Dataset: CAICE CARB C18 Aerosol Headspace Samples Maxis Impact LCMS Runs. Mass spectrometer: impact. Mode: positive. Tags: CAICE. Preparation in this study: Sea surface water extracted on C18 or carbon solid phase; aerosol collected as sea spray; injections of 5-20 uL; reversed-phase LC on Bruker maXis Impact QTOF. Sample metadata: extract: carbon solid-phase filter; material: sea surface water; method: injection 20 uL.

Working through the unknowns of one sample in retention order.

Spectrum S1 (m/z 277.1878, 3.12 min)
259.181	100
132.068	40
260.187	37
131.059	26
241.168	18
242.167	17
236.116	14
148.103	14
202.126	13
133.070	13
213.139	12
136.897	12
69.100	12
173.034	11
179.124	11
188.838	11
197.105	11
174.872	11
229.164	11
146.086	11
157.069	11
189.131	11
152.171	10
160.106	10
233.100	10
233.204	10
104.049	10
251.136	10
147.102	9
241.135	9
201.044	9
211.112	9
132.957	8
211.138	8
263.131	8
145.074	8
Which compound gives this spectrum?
Formula candidates: C16H25N2O2+, score 0.79. The first would be C16H24N2O2 as [M+H]+. If C16H25N2O2+: main product ions: 259.181 C16H23N2O+, 241.168 C16H21N2+, 233.204 C15H25N2+, 213.139 C14H17N2+, 197.105 C13H13N2+, 145.074 C9H9N2+, 131.059 C8H7N2+, 104.049 C7H6N+. Neutral losses: H2O to 259.181, 2 H2O to 241.168.

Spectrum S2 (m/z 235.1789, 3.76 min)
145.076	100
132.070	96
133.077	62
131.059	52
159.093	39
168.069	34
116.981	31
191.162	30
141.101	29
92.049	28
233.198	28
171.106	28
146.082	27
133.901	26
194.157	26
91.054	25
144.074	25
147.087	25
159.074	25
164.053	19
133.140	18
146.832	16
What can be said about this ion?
Formula candidates: C14H23N2O+, score 0.19.

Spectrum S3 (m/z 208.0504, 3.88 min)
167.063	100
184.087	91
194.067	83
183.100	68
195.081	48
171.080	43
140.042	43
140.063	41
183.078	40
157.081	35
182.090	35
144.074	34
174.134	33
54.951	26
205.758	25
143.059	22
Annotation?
Ion formula C12H6N3O+; adduct and structure open. This ion alone may not settle the call. Some main peaks are unassigned, so the spectrum may be mixed.

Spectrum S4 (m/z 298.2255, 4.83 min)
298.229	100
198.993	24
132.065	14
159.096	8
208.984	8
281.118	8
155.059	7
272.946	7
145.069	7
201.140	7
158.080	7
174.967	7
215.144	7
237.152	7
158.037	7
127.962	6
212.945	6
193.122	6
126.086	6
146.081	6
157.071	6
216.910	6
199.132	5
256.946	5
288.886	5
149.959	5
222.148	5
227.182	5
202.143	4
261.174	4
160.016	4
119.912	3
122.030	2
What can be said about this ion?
No confident match or formula.

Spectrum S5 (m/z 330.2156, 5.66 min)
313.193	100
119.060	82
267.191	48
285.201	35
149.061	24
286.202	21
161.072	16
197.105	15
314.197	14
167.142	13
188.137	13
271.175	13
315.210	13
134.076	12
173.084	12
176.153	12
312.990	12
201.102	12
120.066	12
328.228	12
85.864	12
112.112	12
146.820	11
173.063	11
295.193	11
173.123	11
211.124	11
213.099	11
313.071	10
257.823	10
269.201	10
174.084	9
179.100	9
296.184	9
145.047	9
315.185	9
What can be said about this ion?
Formula candidates: C19H28N3O2+, score 0.23. Low-mass fragments fit 112.112 C7H14N+.
